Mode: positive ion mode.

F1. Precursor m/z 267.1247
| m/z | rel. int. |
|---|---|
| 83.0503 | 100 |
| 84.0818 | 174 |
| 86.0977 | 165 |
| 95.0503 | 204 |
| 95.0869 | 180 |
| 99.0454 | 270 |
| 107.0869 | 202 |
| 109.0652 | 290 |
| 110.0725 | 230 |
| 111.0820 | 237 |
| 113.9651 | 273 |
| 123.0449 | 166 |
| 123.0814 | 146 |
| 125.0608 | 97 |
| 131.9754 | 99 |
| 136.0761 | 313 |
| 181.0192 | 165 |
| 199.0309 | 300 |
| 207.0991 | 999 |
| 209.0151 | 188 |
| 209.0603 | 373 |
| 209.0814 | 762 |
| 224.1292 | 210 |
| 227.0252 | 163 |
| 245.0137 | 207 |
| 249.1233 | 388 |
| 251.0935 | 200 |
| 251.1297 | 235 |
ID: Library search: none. No confident formula. By mass alone: 136.0761 C8H10NO+, 125.0608 C7H9O2+, 123.0449 C7H7O2+, 109.0652 C7H9O+, 84.0818 C5H10N+. Possible markers: 136.0761 (tyrosine immonium), 84.0818 (lysine or pipecolate immonium). RT 1.3 min.

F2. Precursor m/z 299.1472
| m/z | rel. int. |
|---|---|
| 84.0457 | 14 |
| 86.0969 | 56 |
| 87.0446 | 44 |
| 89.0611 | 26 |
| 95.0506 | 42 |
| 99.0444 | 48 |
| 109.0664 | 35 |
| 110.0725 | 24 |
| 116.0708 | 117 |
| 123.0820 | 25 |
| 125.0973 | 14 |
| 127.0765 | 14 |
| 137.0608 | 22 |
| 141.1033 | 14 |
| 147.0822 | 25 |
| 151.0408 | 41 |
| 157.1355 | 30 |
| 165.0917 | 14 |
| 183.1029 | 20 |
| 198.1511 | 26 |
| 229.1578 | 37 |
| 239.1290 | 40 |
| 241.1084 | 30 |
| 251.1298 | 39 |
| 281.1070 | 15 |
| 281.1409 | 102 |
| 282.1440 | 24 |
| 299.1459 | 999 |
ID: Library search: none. No confident formula. By mass alone: 141.1033 C7H13N2O+, 116.0708 C5H10NO2+, 99.0444 C5H7O2+, 87.0446 C4H7O2+, 86.0969 C5H12N+. Possible markers: 86.0969 (leucine or isoleucine immonium). RT 1.4 min.

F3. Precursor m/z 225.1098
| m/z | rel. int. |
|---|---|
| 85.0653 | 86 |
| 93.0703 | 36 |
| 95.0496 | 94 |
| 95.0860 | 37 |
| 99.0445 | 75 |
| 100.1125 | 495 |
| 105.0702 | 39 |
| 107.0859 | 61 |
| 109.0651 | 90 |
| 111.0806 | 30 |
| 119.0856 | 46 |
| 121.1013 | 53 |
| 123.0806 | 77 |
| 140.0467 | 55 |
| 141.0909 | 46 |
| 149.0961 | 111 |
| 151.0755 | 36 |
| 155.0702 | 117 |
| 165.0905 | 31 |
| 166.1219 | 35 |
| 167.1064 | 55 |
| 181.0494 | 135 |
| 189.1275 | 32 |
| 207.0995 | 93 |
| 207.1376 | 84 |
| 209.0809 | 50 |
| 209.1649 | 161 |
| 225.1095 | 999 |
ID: Best ion formula, uncertain: C10H18NaO4+. RT 1.4 min.

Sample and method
Organism: Homo sapiens
MS platform: Q Exactive
Material: skin swab
Title: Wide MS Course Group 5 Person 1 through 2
